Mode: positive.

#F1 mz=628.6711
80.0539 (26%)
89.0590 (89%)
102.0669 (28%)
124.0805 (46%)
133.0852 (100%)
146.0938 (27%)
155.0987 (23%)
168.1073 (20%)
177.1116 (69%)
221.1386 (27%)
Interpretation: By mass alone: 89.0590 C4H9O2+. Retention time: 275 s.

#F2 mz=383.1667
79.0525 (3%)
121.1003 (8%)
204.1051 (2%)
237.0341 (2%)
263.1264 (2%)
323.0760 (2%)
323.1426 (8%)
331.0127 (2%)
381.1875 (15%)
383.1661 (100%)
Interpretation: Tentative composition C17H28NaO8+. This scan alone may not settle the call. Retention time: 281 s.

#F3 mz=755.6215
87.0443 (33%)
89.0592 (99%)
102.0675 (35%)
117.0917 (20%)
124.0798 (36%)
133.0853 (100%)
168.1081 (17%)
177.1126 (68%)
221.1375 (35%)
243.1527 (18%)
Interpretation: By mass alone: 117.0917 C6H13O2+, 89.0592 C4H9O2+, 87.0443 C4H7O2+. Retention time: 277 s.

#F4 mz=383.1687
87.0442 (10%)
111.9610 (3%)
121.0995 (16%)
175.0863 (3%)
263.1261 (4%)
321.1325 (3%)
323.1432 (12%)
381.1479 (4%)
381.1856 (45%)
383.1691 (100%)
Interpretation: Tentative composition C17H28NaO8+. This scan alone may not settle the call. Retention time: 282 s.

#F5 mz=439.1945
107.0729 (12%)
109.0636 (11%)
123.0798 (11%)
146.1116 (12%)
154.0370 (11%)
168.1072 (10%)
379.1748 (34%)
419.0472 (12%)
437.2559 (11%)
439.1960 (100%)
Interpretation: Tentative composition C20H32NaO9+. This scan alone may not settle the call. Retention time: 278 s.

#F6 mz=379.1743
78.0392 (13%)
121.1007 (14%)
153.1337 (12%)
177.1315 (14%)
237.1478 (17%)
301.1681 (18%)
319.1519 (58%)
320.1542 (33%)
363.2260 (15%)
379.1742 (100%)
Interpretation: Ion formula C20H27O7+; adduct and structure open. This scan alone may not settle the call. Retention time: 279 s.

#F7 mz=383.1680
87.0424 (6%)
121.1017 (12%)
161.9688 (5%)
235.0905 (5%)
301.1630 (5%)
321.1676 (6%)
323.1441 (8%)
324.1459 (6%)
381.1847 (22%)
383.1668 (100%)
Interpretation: Tentative composition C17H28NaO8+. This scan alone may not settle the call. Retention time: 280 s.

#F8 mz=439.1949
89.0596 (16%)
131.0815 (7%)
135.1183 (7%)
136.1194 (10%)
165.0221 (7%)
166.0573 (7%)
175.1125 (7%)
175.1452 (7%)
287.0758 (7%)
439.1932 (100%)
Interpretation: Tentative composition C20H32NaO9+. This scan alone may not settle the call. Retention time: 280 s.

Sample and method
Organism: Homo sapiens
MS platform: maXis
Study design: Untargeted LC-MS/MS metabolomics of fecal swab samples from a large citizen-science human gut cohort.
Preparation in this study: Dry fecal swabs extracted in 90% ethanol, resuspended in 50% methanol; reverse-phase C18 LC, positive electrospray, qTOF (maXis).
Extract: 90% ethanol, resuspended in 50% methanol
Material: feces
Clinical group: unhealthy (not otherwise specified)
Title: AmericanGut3K dataset
Keywords: Fecal
Accession: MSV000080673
